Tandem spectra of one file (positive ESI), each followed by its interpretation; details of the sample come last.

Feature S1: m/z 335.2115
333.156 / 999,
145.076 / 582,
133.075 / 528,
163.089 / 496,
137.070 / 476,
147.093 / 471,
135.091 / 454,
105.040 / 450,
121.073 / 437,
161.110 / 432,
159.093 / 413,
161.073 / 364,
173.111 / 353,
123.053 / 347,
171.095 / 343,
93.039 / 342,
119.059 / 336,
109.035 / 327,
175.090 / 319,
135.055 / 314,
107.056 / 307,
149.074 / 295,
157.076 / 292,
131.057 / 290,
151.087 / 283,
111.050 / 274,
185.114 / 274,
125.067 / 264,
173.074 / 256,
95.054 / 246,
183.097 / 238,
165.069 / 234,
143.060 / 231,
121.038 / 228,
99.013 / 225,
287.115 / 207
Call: Small ions: 157.076 C10H9N2+, 151.087 C8H11N2O+, 145.076 C9H9N2+, 143.060 C9H7N2+. RT 0.6 min.

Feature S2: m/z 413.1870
413.186 / 999 = C26H25N2O3+ precursor,
353.165 / 298 = C24H21N2O+ (C2H4O2 lost),
355.178 / 118,
354.168 / 57,
373.191 / 35,
165.068 / 26,
133.075 / 25 = C8H9N2+,
167.063 / 25,
119.055 / 25,
157.076 / 25 = C10H9N2+,
145.076 / 25 = C9H9N2+,
203.088 / 22,
209.113 / 21,
183.097 / 21,
169.076 / 20 = C11H9N2+,
239.133 / 20,
135.056 / 19 = C7H7N2O+,
210.120 / 18,
255.122 / 18,
375.203 / 17,
201.076 / 17,
215.087 / 17,
105.039 / 17,
197.117 / 16 = C11H17O3+,
197.081 / 15,
374.195 / 15,
335.151 / 15,
163.053 / 15 = C13H7+,
159.096 / 15,
357.199 / 15,
356.175 / 15,
109.035 / 14,
187.094 / 14,
207.091 / 14 = C14H11N2+,
227.125 / 13,
271.116 / 13
Call: Ion formula probably C26H25N2O3+. RT 3.4 min.

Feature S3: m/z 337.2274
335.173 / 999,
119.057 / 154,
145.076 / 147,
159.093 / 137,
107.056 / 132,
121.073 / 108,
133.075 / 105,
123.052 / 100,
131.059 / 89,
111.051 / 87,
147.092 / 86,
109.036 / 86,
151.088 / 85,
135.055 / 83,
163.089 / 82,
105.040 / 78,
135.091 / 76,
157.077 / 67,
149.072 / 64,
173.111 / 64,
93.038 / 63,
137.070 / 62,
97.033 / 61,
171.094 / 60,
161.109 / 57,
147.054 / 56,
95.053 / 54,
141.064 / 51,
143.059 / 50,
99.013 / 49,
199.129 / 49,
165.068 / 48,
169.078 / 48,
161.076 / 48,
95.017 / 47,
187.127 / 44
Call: Small ions: 147.092 C9H11N2+, 145.076 C9H9N2+. RT 0.3 min.

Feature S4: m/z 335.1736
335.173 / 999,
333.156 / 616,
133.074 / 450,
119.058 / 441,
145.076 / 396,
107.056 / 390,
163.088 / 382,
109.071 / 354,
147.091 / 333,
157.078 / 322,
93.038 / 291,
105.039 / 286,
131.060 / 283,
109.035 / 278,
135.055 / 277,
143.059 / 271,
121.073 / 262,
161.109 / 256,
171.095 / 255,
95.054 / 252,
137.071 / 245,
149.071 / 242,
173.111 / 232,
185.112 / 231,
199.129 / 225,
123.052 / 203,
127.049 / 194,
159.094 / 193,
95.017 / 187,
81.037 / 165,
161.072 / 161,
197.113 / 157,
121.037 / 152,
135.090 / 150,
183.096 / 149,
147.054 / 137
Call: Small ions: 147.091 C9H11N2+, 145.076 C9H9N2+, 137.071 C7H9N2O+. RT 0.4 min.

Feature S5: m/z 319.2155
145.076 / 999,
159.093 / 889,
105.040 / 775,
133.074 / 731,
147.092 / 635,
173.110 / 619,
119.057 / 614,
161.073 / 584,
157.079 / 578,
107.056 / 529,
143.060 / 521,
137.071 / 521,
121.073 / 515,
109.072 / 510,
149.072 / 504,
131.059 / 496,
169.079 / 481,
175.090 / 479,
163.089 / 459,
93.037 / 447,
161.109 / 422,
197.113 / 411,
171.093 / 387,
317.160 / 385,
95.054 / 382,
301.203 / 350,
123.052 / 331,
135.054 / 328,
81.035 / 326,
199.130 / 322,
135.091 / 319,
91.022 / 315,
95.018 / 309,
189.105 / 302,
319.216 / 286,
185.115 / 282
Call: Precursor loses H2O to 301.203. Small ions: 147.092 C9H11N2+, 145.076 C9H9N2+, 143.060 C9H7N2+. RT 0.4 min.

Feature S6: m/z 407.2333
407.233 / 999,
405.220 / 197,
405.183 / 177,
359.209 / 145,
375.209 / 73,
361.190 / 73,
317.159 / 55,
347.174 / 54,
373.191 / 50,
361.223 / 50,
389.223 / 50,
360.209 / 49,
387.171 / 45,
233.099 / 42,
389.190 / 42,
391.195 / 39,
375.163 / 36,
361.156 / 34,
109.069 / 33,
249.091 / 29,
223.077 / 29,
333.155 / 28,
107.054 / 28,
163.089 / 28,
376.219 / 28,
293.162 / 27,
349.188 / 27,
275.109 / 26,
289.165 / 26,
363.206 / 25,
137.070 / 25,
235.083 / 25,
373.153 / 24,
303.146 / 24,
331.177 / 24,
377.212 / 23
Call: Precursor loses H2O to 389.223, C2H6O to 361.190. RT 1.2 min.

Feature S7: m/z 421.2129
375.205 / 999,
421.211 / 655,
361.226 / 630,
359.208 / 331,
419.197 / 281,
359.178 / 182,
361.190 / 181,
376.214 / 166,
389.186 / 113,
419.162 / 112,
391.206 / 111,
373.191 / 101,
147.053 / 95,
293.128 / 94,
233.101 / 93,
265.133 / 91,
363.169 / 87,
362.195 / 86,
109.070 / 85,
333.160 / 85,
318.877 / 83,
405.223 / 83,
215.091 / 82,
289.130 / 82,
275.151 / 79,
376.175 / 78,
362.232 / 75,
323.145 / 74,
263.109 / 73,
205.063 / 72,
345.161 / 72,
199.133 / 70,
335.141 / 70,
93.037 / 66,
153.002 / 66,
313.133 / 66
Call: Ion formula probably C25H29N2O4+. RT 1.1 min.

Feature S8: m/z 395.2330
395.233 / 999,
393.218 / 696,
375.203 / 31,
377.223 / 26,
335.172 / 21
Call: Ranked ion formulas (unconfirmed): C24H31N2O3+ 0.70. If right, neutral C24H30N2O3, [M+H]+. RT 0.3 min.

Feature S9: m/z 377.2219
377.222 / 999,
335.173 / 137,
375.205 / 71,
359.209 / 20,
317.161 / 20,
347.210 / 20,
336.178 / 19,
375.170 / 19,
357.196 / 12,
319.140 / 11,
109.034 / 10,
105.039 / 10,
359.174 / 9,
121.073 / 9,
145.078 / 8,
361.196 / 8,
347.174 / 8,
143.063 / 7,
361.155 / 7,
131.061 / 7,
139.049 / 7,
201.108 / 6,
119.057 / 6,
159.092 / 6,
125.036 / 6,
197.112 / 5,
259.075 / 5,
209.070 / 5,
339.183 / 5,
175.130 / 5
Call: Precursor loses CH2O to 347.210, C3H6 to 335.173. Small ions: 131.061 C8H7N2+. Ranked ion formulas (unconfirmed): C17H34N2O5P+ 0.09. RT 0.4 min.

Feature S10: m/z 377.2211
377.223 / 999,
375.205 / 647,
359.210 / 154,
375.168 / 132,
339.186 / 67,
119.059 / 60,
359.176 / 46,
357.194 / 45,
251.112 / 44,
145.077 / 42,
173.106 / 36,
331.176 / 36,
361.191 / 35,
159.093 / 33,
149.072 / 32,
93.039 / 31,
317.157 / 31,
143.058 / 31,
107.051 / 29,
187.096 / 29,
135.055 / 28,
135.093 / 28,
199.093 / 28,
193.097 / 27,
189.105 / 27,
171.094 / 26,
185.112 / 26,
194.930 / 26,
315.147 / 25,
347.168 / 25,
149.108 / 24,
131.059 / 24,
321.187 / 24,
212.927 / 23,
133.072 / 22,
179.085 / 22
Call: Precursor loses H2O to 359.210. Ranked ion formulas (unconfirmed): C17H34N2O5P+ 0.40. RT 1.1 min.

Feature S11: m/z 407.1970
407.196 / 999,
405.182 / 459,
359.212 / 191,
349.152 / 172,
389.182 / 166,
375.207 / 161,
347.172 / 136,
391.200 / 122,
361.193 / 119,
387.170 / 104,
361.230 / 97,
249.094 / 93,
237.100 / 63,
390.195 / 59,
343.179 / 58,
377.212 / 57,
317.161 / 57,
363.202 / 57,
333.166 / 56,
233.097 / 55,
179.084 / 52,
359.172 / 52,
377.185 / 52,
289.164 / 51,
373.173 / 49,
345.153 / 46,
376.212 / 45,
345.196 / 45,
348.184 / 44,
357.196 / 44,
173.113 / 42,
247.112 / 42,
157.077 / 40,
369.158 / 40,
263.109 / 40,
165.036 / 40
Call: Ion formula probably C24H27N2O4+. RT 0.9 min.

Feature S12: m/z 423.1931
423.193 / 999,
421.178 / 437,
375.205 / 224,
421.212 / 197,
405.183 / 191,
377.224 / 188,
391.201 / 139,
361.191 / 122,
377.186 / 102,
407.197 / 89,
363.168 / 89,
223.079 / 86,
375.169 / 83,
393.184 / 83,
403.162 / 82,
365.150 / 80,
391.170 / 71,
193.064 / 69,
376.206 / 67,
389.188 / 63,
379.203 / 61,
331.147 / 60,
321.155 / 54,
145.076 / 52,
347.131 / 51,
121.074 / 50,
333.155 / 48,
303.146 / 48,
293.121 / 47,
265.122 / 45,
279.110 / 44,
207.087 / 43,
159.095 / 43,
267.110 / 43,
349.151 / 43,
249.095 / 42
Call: Precursor loses CO2 to 379.203, CH2O2 to 377.186. Small ions: 145.076 C9H9N2+. RT 0.5 min.

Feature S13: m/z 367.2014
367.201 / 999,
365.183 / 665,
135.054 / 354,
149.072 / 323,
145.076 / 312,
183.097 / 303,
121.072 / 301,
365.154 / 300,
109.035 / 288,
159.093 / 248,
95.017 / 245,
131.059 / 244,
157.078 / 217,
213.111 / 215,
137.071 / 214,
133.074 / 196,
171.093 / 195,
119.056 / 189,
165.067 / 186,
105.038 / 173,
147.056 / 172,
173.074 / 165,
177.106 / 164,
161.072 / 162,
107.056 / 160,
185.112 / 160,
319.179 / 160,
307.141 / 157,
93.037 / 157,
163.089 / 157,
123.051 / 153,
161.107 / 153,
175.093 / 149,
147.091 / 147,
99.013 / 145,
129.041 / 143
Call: Ion formula probably C22H27N2O3+. This scan alone may not settle the call. RT 0.6 min.

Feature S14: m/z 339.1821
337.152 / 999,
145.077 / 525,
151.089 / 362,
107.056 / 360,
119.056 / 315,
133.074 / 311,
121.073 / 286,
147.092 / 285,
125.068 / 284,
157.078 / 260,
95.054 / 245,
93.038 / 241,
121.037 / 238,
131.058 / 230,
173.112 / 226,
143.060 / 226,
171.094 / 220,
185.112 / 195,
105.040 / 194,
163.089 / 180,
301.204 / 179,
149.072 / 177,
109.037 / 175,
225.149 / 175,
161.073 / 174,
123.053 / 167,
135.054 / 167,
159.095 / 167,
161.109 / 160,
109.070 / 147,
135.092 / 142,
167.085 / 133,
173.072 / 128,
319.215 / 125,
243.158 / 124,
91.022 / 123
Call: Small ions: 147.092 C9H11N2+, 143.060 C9H7N2+. RT 0.5 min.

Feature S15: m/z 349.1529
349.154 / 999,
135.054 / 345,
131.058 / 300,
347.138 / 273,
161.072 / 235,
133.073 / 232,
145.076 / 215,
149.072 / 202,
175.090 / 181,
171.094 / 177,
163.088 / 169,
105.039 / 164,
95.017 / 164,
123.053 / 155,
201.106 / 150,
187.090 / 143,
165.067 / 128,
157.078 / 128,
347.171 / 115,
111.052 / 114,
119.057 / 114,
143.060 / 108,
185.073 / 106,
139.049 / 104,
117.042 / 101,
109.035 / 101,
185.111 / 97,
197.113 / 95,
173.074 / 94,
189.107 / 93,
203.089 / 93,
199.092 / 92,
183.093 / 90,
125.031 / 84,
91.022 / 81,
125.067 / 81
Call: Small ions: 145.076 C9H9N2+, 143.060 C9H7N2+. RT 0.5 min.

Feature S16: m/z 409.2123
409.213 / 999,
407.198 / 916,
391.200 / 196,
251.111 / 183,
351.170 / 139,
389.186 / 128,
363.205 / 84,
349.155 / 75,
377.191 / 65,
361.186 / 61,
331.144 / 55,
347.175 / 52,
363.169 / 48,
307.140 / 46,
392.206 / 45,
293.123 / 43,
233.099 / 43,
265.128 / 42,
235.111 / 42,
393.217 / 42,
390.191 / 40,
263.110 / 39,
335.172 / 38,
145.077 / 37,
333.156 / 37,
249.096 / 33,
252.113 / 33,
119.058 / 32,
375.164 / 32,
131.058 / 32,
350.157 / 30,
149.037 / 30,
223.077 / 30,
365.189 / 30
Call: Ion formula probably C24H29N2O4+. Another ion of the same compound would help confirm this. RT 0.5 min.

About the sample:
Instrument: maXis
Study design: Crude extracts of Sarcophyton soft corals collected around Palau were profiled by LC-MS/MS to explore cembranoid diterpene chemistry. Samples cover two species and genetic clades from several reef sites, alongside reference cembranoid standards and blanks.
Material: cembrane diterpene reference compounds
Extract: dichloromethane-methanol (1:1)
Run type: standard
Method: C18 reverse phase, ESI positive, maXis
Project: Sarcophyton coral samples from Palau
MassIVE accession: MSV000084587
